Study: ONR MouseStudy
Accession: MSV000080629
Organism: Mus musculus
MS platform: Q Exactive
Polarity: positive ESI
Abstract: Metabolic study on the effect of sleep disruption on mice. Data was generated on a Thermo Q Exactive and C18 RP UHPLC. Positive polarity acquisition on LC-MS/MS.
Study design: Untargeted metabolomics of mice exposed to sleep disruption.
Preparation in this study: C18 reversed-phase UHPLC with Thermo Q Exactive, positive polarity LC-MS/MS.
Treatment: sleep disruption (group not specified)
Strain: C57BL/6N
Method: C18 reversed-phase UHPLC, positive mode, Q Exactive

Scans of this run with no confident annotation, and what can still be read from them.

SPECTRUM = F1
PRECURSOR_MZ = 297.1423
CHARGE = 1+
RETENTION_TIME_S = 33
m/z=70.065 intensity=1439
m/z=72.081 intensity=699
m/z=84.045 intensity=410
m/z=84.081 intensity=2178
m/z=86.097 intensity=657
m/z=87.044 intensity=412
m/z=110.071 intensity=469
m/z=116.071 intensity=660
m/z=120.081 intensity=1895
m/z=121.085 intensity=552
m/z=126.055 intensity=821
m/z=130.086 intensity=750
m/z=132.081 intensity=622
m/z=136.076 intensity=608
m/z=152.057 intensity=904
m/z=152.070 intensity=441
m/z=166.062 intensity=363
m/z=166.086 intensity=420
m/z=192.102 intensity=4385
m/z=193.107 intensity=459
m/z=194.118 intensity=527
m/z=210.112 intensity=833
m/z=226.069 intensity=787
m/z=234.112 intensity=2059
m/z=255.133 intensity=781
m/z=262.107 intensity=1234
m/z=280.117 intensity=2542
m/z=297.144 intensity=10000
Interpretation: Tentative composition C14H21N2O5+.
Assigned peaks: 70.065: C4H8N+; 72.081: C4H10N+; 84.045: C4H6NO+; 84.081: C5H10N+; 86.097: C5H12N+; 87.044: C4H7O2+; 116.071: C5H10NO2+; 120.081: C8H10N+; 126.055: C6H8NO2+; 130.086: C6H12NO2+; 132.081: C9H10N+; 136.076: C8H10NO+; 152.070: C8H10NO2+; 166.086: C9H12NO2+; 192.102: C11H14NO2+; 194.118: C11H16NO2+; 210.112: C11H16NO3+; 234.112: C13H16NO3+; 255.133: C12H19N2O4+; 262.107: C14H16NO4+; 280.117: C14H18NO5+; 297.144: C14H21N2O5+ (precursor)

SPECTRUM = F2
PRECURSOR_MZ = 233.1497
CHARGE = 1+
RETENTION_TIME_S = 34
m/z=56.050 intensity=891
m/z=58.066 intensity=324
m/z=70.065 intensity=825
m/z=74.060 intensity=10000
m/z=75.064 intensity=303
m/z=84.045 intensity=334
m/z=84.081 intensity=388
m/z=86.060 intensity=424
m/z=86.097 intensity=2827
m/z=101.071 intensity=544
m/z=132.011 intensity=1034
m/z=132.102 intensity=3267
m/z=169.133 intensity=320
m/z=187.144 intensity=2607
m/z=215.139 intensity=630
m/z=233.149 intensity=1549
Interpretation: C10H21N2O4+; most likely C10H20N2O4 as [M+H]+. No structure assigned.
Chance of each structure for C10H20N2O4 [M+H]+: Threonylleucine, CC(C)CC(NC(=O)C(N)C(C)O)C(=O)O: 0.30; Thr-Ile, CCC(C)C(NC(=O)C(N)C(C)O)C(=O)O: 0.10; something else: 0.60
Assigned peaks: 56.050: C3H6N+; 70.065: C4H8N+; 74.060: C3H8NO+; 86.060: C4H8NO+; 86.097: C5H12N+; 101.071: C4H9N2O+; 132.102: C6H14NO2+; 187.144: C9H19N2O2+; 215.139: C10H19N2O3+; 233.149: C10H21N2O4+ (precursor)

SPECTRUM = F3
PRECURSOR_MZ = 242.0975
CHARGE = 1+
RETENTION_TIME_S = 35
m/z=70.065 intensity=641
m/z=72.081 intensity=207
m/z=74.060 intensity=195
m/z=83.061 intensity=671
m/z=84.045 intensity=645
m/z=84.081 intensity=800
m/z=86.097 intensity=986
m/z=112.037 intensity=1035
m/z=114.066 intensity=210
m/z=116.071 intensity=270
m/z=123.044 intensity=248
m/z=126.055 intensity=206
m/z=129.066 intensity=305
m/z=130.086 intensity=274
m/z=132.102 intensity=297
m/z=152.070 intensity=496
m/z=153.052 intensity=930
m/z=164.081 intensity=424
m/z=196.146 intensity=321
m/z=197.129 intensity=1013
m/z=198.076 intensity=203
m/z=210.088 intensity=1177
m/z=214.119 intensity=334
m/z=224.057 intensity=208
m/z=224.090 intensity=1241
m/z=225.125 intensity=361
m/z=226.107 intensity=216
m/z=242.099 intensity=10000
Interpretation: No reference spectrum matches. Formula: undetermined. Fragments with one fitting formula: 116.071 C5H10NO2+, 86.097 C5H12N+, 84.081 C5H10N+, 84.045 C4H6NO+, 83.061 C4H7N2+, 74.060 C3H8NO+, 72.081 C4H10N+, 70.065 C4H8N+. Possible markers: 86.097 (leucine or isoleucine immonium), 84.081 (lysine or pipecolate immonium), 84.045 (glutamate or glutamine fragment).

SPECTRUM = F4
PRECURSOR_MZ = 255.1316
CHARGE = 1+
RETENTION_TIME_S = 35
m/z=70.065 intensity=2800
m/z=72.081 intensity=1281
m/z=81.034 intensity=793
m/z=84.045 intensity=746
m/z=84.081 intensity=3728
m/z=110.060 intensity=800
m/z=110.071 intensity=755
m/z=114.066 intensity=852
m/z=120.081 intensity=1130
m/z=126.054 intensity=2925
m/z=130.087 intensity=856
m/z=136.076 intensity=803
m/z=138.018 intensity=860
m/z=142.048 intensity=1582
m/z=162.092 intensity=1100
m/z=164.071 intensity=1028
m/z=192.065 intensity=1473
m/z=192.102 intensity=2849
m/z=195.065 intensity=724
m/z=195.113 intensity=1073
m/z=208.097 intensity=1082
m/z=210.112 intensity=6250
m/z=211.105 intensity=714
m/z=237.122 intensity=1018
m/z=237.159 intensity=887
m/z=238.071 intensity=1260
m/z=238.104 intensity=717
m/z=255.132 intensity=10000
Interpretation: Tentative composition C12H19N2O4+. This ion alone may not settle the call.
Assigned peaks: 70.065: C4H8N+; 72.081: C4H10N+; 81.034: C5H5O+; 84.045: C4H6NO+; 84.081: C5H10N+; 110.060: C6H8NO+; 120.081: C8H10N+; 130.087: C6H12NO2+; 136.076: C8H10NO+; 138.018: C6H4NO3+; 162.092: C10H12NO+; 164.071: C9H10NO2+; 192.065: C10H10NO3+; 192.102: C11H14NO2+; 195.065: C10H11O4+; 195.113: C10H15N2O2+; 208.097: C11H14NO3+; 210.112: C11H16NO3+; 237.122: C12H17N2O3+; 255.132: C12H19N2O4+ (precursor)

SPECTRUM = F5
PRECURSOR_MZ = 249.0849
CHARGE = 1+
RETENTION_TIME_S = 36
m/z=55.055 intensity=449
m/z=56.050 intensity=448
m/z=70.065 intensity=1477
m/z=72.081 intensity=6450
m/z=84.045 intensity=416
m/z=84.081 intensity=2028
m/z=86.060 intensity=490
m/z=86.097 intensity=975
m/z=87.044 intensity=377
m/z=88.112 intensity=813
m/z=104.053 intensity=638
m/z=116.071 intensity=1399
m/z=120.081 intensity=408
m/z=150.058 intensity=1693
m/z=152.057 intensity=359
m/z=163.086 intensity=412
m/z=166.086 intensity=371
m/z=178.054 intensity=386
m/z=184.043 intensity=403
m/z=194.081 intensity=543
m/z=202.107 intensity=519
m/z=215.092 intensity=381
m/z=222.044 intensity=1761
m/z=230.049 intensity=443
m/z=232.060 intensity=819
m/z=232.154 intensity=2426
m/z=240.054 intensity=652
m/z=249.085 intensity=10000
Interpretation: C10H14N2NaO4+; most likely C10H14N2O4 as [M+Na]+. No structure assigned. This ion alone may not settle the call.
Assigned peaks: 55.055: C4H7+; 56.050: C3H6N+; 70.065: C4H8N+; 72.081: C4H10N+; 84.045: C4H6NO+; 84.081: C5H10N+; 86.060: C4H8NO+; 86.097: C5H12N+; 87.044: C4H7O2+; 116.071: C5H10NO2+; 120.081: C8H10N+; 163.086: C9H11N2O+; 166.086: C9H12NO2+; 194.081: C10H12NO3+; 249.085: C10H14N2NaO4+ (precursor)

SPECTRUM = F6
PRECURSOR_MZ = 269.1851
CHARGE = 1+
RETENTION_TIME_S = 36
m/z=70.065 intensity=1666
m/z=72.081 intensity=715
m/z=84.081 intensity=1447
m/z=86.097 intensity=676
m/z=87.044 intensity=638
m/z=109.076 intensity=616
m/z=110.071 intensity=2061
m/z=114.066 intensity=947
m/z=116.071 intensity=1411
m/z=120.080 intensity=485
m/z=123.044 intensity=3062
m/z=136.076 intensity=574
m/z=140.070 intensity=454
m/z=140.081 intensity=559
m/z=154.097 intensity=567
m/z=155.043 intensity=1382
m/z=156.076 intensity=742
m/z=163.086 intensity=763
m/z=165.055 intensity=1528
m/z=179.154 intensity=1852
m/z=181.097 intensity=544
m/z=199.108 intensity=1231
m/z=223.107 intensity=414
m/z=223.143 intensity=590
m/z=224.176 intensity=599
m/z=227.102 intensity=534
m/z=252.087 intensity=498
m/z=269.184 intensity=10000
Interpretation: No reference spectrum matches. Formula: undetermined. Precursor loses C2H6O to 223.143. Fragments with one fitting formula: 120.080 C8H10N+, 116.071 C5H10NO2+, 109.076 C6H9N2+, 87.044 C4H7O2+, 86.097 C5H12N+, 84.081 C5H10N+, 72.081 C4H10N+, 70.065 C4H8N+. Possible markers: 120.080 (phenylalanine immonium), 86.097 (leucine or isoleucine immonium), 84.081 (lysine or pipecolate immonium).

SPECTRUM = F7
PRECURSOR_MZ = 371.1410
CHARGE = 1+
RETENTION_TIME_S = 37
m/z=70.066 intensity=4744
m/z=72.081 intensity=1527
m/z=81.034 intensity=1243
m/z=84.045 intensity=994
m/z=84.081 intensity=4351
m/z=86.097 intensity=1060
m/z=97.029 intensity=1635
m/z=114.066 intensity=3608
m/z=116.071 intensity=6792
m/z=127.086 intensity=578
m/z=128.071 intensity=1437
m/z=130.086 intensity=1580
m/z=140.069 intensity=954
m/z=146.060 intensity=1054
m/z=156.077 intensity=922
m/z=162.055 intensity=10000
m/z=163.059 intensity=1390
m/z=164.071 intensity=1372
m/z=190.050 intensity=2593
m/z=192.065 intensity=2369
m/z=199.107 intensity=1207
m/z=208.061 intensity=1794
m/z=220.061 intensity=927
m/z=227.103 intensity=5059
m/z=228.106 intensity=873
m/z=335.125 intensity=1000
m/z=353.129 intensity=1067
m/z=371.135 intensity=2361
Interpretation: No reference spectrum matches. Formula: undetermined. Precursor loses H2O to 353.129. Fragments with one fitting formula: 116.071 C5H10NO2+, 86.097 C5H12N+, 84.081 C5H10N+, 84.045 C4H6NO+, 72.081 C4H10N+, 70.066 C4H8N+. Possible markers: 84.081 (lysine or pipecolate immonium), 70.066 (proline immonium).

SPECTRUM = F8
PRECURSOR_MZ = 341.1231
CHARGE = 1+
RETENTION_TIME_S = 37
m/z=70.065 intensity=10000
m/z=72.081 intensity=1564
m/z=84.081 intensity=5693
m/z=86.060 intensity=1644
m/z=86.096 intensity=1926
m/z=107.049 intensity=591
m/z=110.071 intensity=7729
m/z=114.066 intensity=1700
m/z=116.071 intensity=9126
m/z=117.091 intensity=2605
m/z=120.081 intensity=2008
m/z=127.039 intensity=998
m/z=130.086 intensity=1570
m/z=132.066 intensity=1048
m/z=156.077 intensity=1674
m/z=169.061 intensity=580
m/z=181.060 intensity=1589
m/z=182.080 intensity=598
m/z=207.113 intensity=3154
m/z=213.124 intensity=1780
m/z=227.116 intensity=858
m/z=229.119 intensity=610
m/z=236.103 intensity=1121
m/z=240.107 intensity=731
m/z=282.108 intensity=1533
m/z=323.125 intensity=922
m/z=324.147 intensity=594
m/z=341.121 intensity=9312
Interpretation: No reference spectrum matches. Formula: undetermined. Fragments with one fitting formula: 132.066 C5H10NO3+, 120.081 C8H10N+, 116.071 C5H10NO2+, 86.096 C5H12N+, 86.060 C4H8NO+, 84.081 C5H10N+, 72.081 C4H10N+, 70.065 C4H8N+. Possible markers: 120.081 (phenylalanine immonium), 86.096 (leucine or isoleucine immonium), 84.081 (lysine or pipecolate immonium).
